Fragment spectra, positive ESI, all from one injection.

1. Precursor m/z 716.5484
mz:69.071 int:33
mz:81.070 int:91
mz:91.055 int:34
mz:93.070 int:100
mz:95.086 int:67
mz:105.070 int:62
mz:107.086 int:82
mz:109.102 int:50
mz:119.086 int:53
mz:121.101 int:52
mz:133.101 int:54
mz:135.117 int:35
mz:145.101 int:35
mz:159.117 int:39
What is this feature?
Small ions: 107.086 C8H11+, 105.070 C8H9+, 95.086 C7H11+, 93.070 C7H9+, 81.070 C6H9+. Formula: undetermined. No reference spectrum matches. Retention time: 7.8 min.

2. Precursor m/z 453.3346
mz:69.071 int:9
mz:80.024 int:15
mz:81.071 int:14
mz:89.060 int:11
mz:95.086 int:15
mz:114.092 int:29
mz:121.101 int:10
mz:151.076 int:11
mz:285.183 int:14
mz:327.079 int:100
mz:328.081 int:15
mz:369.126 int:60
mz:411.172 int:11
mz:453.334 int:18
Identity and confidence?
Small ions: 114.092 C6H12NO+, 95.086 C7H11+, 89.060 C4H9O2+, 81.071 C6H9+, 80.024 C3H2N3+. Formula: undetermined. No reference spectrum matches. Retention time: 7.8 min.

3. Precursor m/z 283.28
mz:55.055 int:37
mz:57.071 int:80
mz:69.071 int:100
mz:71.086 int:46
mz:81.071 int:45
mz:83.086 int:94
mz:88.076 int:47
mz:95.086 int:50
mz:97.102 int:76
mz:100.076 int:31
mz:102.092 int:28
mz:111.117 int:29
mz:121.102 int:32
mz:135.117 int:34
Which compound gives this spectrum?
Small ions: 83.086 C6H11+, 81.071 C6H9+, 71.086 C5H11+, 69.071 C5H9+, 57.071 C4H9+. Formula: undetermined. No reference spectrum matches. Retention time: 7.9 min.

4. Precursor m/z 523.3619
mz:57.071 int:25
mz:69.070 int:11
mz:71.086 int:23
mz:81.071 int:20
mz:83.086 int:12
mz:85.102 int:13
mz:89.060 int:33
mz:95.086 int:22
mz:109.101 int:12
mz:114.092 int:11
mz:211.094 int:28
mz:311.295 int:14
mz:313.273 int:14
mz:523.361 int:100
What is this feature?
Small ions: 95.086 C7H11+, 89.060 C4H9O2+, 81.071 C6H9+, 71.086 C5H11+, 57.071 C4H9+. Commonly read as 89.060 (polyethylene glycol unit), though other structures fit. Formula: undetermined. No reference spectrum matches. Retention time: 7.9 min.

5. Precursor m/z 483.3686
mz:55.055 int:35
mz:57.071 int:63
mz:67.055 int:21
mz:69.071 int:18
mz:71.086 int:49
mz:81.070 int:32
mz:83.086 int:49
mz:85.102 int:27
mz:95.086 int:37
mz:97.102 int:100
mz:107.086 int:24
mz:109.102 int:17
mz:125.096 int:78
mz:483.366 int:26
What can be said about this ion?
Small ions: 125.096 C8H13O+, 97.102 C7H13+, 83.086 C6H11+, 71.086 C5H11+, 57.071 C4H9+. Formula: undetermined. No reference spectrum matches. Retention time: 7.9 min.

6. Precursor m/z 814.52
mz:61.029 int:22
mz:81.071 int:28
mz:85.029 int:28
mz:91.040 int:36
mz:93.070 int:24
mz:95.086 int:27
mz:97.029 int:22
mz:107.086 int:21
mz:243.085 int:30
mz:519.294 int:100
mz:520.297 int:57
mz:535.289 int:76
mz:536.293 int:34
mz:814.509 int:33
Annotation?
Small ions: 95.086 C7H11+, 93.070 C7H9+, 91.040 C3H7O3+, 85.029 C4H5O2+, 81.071 C6H9+. Formula: undetermined. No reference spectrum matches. Retention time: 7.9 min.

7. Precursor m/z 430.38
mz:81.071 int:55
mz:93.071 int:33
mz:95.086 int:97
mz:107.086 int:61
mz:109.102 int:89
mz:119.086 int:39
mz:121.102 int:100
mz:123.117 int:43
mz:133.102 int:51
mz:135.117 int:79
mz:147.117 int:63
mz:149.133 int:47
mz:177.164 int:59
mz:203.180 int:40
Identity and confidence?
Small ions: 149.133 C11H17+, 109.102 C8H13+, 107.086 C8H11+, 95.086 C7H11+, 81.071 C6H9+. Formula: undetermined. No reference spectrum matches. Retention time: 7.9 min.

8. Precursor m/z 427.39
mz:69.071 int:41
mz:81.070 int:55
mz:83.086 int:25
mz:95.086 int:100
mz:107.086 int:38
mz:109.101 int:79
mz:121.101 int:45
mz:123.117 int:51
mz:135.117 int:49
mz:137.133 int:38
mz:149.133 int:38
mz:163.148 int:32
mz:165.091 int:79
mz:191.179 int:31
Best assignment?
Small ions: 123.117 C9H15+, 109.101 C8H13+, 95.086 C7H11+, 81.070 C6H9+, 69.071 C5H9+. Formula: undetermined. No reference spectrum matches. Retention time: 7.9 min.

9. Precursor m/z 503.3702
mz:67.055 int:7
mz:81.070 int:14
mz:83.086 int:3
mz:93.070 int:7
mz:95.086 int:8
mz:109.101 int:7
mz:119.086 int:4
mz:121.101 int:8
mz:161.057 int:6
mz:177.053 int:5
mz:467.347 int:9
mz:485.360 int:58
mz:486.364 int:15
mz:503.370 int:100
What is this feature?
Small ions: 109.101 C8H13+, 95.086 C7H11+, 93.070 C7H9+, 81.070 C6H9+, 67.055 C5H7+. Formula: undetermined. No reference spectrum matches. Retention time: 7.9 min.

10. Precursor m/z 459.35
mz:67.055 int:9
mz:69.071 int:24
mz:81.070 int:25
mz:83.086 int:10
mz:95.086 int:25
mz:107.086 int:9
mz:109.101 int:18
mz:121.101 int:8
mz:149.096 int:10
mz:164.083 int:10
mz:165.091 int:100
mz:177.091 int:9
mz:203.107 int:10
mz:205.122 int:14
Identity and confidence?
Small ions: 109.101 C8H13+, 95.086 C7H11+, 83.086 C6H11+, 81.070 C6H9+, 69.071 C5H9+. Formula: undetermined. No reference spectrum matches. Retention time: 7.9 min.

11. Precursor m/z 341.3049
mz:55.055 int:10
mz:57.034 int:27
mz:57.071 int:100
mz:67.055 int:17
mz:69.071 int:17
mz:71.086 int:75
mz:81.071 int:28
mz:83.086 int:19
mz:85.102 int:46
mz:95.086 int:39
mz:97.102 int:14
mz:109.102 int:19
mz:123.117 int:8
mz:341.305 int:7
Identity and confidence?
Small ions: 109.102 C8H13+, 95.086 C7H11+, 85.102 C6H13+, 81.071 C6H9+, 71.086 C5H11+. Formula: undetermined. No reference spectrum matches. Retention time: 7.9 min.

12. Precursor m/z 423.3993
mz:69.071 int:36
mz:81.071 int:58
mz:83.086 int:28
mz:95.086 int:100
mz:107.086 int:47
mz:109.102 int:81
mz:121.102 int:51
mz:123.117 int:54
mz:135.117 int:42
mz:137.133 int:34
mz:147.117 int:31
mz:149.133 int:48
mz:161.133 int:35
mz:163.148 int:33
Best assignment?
Small ions: 149.133 C11H17+, 123.117 C9H15+, 109.102 C8H13+, 95.086 C7H11+, 81.071 C6H9+. Formula: undetermined. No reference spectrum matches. Retention time: 7.9 min.

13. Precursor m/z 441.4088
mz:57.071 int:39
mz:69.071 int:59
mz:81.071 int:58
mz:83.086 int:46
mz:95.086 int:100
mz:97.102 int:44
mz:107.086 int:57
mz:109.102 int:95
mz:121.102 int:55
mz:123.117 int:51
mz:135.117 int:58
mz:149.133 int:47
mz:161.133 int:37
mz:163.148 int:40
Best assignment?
Small ions: 109.102 C8H13+, 107.086 C8H11+, 95.086 C7H11+, 81.071 C6H9+, 69.071 C5H9+. Formula: undetermined. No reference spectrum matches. Retention time: 7.9 min.

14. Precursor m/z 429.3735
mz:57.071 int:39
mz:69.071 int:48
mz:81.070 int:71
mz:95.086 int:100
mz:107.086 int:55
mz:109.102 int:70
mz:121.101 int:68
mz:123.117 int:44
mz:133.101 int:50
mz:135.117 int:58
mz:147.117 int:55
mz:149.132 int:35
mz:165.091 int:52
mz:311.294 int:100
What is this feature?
Small ions: 109.102 C8H13+, 107.086 C8H11+, 95.086 C7H11+, 81.070 C6H9+, 69.071 C5H9+. Formula: undetermined. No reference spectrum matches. Retention time: 7.9 min.

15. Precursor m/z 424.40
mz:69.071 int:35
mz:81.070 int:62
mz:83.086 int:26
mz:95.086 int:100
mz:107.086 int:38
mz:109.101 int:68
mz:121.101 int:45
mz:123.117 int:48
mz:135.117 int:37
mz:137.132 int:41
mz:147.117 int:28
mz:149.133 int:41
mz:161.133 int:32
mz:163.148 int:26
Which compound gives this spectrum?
Small ions: 149.133 C11H17+, 123.117 C9H15+, 109.101 C8H13+, 95.086 C7H11+, 81.070 C6H9+. Formula: undetermined. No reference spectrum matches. Retention time: 7.9 min.

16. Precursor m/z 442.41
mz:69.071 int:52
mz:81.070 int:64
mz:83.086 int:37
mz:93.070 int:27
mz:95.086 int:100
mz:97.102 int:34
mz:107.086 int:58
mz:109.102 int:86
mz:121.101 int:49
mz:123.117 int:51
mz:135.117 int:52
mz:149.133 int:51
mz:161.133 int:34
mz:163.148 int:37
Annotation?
Ion formula probably C31H53O+. What was isolated is the M+1 isotope of that ion. Retention time: 7.9 min.

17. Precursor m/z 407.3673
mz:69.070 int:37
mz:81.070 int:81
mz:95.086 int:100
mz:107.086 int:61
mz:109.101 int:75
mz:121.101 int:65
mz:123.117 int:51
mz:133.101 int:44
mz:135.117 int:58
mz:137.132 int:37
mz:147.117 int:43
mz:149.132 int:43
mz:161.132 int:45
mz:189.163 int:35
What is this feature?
Small ions: 123.117 C9H15+, 109.101 C8H13+, 107.086 C8H11+, 95.086 C7H11+, 81.070 C6H9+. Formula: undetermined. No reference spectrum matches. Retention time: 8.0 min.

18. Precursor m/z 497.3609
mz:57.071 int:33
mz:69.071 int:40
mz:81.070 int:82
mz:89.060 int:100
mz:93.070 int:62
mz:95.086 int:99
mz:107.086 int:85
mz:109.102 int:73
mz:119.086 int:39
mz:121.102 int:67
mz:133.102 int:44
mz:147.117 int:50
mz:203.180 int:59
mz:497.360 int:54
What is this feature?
Small ions: 109.102 C8H13+, 107.086 C8H11+, 95.086 C7H11+, 89.060 C4H9O2+, 81.070 C6H9+. Commonly read as 89.060 (polyethylene glycol unit), though other structures fit. Formula: undetermined. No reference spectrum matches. Retention time: 8.0 min.

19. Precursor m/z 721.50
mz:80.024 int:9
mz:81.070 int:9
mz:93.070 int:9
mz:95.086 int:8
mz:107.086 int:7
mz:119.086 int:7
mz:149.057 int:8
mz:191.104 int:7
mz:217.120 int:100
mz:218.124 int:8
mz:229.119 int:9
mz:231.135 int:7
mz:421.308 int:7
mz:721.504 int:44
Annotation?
Small ions: 119.086 C9H11+, 107.086 C8H11+, 95.086 C7H11+, 93.070 C7H9+, 81.070 C6H9+. Formula: undetermined. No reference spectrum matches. Retention time: 8.0 min.

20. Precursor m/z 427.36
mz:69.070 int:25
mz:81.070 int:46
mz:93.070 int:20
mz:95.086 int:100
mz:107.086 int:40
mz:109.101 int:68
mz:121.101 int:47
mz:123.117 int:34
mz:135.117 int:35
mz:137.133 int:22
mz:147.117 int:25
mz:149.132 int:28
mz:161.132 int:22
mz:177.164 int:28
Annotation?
Small ions: 123.117 C9H15+, 109.101 C8H13+, 107.086 C8H11+, 95.086 C7H11+, 81.070 C6H9+. Formula: undetermined. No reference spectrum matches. Retention time: 8.0 min.

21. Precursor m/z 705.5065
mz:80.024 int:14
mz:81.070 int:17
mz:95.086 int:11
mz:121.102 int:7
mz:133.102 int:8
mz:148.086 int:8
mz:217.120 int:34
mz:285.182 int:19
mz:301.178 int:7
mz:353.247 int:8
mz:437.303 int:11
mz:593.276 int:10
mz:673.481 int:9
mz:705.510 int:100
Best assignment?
Small ions: 95.086 C7H11+, 81.070 C6H9+. Formula: undetermined. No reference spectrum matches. Retention time: 8.0 min.

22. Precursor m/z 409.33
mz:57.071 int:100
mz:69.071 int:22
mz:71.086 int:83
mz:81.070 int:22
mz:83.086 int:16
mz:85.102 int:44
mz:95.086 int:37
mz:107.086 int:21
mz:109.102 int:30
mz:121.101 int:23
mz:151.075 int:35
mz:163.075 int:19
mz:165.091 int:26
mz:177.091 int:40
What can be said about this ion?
Small ions: 109.102 C8H13+, 95.086 C7H11+, 85.102 C6H13+, 71.086 C5H11+, 57.071 C4H9+. Formula: undetermined. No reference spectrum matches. Retention time: 8.0 min.

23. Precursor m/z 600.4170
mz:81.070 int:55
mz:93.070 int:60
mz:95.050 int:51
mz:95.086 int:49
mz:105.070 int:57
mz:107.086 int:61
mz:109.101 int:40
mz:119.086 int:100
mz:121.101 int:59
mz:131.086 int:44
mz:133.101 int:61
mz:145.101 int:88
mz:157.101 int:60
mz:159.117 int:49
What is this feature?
Small ions: 157.101 C12H13+, 145.101 C11H13+, 119.086 C9H11+, 107.086 C8H11+, 93.070 C7H9+. Formula: undetermined. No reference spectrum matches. Retention time: 8.0 min.

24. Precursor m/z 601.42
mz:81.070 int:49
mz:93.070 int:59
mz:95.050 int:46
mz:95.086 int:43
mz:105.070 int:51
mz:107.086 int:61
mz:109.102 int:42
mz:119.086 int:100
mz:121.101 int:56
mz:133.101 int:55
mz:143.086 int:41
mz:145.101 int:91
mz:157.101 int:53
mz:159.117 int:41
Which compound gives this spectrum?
Small ions: 157.101 C12H13+, 145.101 C11H13+, 119.086 C9H11+, 107.086 C8H11+, 93.070 C7H9+. Formula: undetermined. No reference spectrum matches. Retention time: 8.0 min.

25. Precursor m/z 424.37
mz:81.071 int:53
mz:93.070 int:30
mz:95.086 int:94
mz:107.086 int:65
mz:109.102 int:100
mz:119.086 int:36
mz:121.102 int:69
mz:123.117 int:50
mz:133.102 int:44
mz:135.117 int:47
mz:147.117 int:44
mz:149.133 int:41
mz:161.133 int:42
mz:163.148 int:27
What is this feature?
Small ions: 123.117 C9H15+, 109.102 C8H13+, 107.086 C8H11+, 95.086 C7H11+, 81.071 C6H9+. Formula: undetermined. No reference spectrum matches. Retention time: 8.0 min.

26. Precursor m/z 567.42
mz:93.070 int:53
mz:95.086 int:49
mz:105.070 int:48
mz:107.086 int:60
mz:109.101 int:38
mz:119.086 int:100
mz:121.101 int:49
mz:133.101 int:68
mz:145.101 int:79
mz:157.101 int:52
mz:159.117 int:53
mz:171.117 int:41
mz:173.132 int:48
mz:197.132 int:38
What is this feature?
Small ions: 159.117 C12H15+, 145.101 C11H13+, 119.086 C9H11+, 107.086 C8H11+, 93.070 C7H9+. Formula: undetermined. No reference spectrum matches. Retention time: 8.0 min.

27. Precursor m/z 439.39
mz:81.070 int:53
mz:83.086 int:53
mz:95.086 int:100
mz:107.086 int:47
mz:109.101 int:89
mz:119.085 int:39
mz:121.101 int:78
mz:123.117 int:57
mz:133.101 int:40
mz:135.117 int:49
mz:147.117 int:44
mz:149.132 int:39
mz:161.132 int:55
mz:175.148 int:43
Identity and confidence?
Small ions: 161.132 C12H17+, 123.117 C9H15+, 109.101 C8H13+, 95.086 C7H11+, 83.086 C6H11+. Formula: undetermined. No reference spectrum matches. Retention time: 8.0 min.

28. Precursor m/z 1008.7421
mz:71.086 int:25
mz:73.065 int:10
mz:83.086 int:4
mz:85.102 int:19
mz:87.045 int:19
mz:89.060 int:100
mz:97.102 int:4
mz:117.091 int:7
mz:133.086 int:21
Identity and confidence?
Small ions: 89.060 C4H9O2+, 87.045 C4H7O2+, 85.102 C6H13+, 73.065 C4H9O+, 71.086 C5H11+. Commonly read as 89.060 (polyethylene glycol unit), though other structures fit. Formula: undetermined. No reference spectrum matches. Retention time: 8.0 min.

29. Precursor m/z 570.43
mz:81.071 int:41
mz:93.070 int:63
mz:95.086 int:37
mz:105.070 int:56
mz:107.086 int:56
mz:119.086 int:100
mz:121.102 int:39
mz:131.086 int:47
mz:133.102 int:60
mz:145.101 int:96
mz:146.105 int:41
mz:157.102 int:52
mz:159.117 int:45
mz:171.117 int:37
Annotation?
Small ions: 145.101 C11H13+, 119.086 C9H11+, 107.086 C8H11+, 105.070 C8H9+, 93.070 C7H9+. Formula: undetermined. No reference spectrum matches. Retention time: 8.0 min.

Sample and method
Organism: Euphorbiaceae
Mass spectrometer: Q-Exactive Plus
Preparation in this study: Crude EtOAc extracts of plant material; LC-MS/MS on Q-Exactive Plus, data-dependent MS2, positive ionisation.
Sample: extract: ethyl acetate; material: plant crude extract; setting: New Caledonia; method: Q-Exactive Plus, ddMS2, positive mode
Data set: New Caledonian Euphorbiaceae part2
MassIVE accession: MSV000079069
